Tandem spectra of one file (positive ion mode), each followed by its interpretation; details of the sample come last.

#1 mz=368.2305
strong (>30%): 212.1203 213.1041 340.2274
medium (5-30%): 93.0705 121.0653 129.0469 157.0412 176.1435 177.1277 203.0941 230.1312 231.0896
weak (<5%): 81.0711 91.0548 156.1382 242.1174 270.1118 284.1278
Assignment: Fragments with one fitting formula: 121.0653 C8H9O+, 93.0705 C7H9+. Retention time: 391 s.

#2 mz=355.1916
strong (>30%): 227.1068 295.1695 355.1902
medium (5-30%): 155.0856 159.0442 165.0706 169.1009 179.0858 180.0936 181.1014 183.0809 197.0962 198.1049 209.0965 226.0992 267.1740
weak (<5%): 185.0965 213.0912
Assignment: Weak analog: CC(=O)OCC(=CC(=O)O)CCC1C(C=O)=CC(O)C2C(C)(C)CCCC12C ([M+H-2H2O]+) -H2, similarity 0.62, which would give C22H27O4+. Formula candidates: C22H27O4+, score 0.62. Under C22H27O4+: assigned ions: 295.1695 C20H23O2+, 227.1068 C15H15O2+, 213.0912 C14H13O2+, 209.0965 C15H13O+, 197.0962 C14H13O+, 185.0965 C13H13O+, 183.0809 C13H11O+, 181.1014 C14H13+, 179.0858 C14H11+, 169.1009 C13H13+, 165.0706 C13H9+, 159.0442 C10H7O2+, 155.0856 C12H11+. Retention time: 408 s.

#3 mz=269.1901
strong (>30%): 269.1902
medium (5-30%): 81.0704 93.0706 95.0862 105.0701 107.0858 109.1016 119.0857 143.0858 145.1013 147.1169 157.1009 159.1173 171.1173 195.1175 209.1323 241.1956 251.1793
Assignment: The ion is C19H25O+. Retention time: 365 s.
Peak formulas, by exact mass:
- m/z 81.0704 C6H9+
- m/z 93.0706 C7H9+
- m/z 95.0862 C7H11+
- m/z 105.0701 C8H9+
- m/z 107.0858 C8H11+
- m/z 109.1016 C8H13+
- m/z 119.0857 C9H11+
- m/z 143.0858 C11H11+
- m/z 145.1013 C11H13+
- m/z 147.1169 C11H15+
- m/z 157.1009 C12H13+
- m/z 159.1173 C12H15+
- m/z 171.1173 C13H15+ (C6H10O lost)
- m/z 195.1175 C15H15+ (C4H10O lost)
- m/z 209.1323 C16H17+ (C3H8O lost)
- m/z 241.1956 C18H25+ (CO lost)
- m/z 269.1902 precursor

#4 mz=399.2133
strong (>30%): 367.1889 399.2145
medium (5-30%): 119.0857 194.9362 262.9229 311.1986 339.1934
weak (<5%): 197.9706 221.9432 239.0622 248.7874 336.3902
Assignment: Formula candidates: C19H31N2O7+, score 0.36. Neutral losses: CH4O to 367.1889, C2H4O2 to 339.1934. Fragments with one fitting formula: 119.0857 C9H11+. Retention time: 366 s.

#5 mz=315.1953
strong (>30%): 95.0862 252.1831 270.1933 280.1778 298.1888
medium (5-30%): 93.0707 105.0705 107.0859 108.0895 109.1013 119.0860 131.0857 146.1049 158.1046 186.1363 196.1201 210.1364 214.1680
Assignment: Tentative composition C20H27O3+. Some main peaks are unassigned, so the spectrum may be mixed. Retention time: 364 s.

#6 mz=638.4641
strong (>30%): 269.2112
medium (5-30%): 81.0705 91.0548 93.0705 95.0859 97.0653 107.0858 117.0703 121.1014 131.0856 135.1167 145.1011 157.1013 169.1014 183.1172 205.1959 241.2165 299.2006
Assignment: Tentative composition C36H64NO8+. Retention time: 464 s.
Peak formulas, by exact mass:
- m/z 81.0705 C6H9+
- m/z 91.0548 C7H7+
- m/z 93.0705 C7H9+
- m/z 95.0859 C7H11+
- m/z 97.0653 C6H9O+
- m/z 107.0858 C8H11+
- m/z 117.0703 C9H9+
- m/z 121.1014 C9H13+
- m/z 131.0856 C10H11+
- m/z 135.1167 C10H15+
- m/z 145.1011 C11H13+
- m/z 157.1013 C12H13+
- m/z 169.1014 C13H13+
- m/z 183.1172 C14H15+
- m/z 205.1959 C15H25+
- m/z 241.2165 C15H29O2+
- m/z 269.2112 C16H29O3+
- m/z 299.2006 C20H27O2+

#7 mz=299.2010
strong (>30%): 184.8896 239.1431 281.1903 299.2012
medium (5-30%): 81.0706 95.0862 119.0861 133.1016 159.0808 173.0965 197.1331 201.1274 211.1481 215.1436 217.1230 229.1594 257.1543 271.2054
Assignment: The ion is C20H27O2+. Retention time: 449 s.
Peak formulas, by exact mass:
- m/z 81.0706 C6H9+
- m/z 95.0862 C7H11+
- m/z 119.0861 C9H11+
- m/z 133.1016 C10H13+
- m/z 159.0808 C11H11O+
- m/z 173.0965 C12H13O+
- m/z 197.1331 C15H17+
- m/z 201.1274 C14H17O+ (C6H10O lost)
- m/z 211.1481 C16H19+ (C4H8O2 lost)
- m/z 215.1436 C15H19O+ (C5H8O lost)
- m/z 217.1230 C14H17O2+ (C6H10 lost)
- m/z 229.1594 C16H21O+ (C4H6O lost)
- m/z 239.1431 C17H19O+ (C3H8O lost)
- m/z 257.1543 C17H21O2+ (C3H6 lost)
- m/z 281.1903 C20H25O+ (H2O lost)
- m/z 299.2012 precursor

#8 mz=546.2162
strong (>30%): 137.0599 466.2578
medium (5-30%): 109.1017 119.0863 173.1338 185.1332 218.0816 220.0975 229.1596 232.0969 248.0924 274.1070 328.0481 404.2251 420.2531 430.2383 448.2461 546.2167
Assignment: Fragments with one fitting formula: 119.0863 C9H11+, 109.1017 C8H13+. Retention time: 451 s.

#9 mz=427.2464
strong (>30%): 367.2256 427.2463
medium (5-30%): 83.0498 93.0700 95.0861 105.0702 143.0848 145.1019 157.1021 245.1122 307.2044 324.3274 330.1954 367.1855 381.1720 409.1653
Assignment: Tentative composition C24H36NaO5+. Retention time: 387 s.
Peak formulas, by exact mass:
- m/z 83.0498 C5H7O+
- m/z 93.0700 C7H9+
- m/z 95.0861 C7H11+
- m/z 105.0702 C8H9+
- m/z 145.1019 C11H13+
- m/z 157.1021 C12H13+
- m/z 307.2044 C20H28NaO+
- m/z 367.2256 C22H32NaO3+ (C2H4O2 lost)
- m/z 427.2463 precursor

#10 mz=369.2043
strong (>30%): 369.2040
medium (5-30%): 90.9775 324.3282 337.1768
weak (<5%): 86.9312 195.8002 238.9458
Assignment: The ion is C21H30NaO4+. This ion alone may not settle the call. Retention time: 373 s.

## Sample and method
Organism or sample type: Stachytarpheta cayennensis
Mass spectrometer: Q Exactive
Material: plant
Latitude and longitude as deposited: 21.64 N, 158.07 W
Method: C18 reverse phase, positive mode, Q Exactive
Extract: methanol-water (4:1)
Study: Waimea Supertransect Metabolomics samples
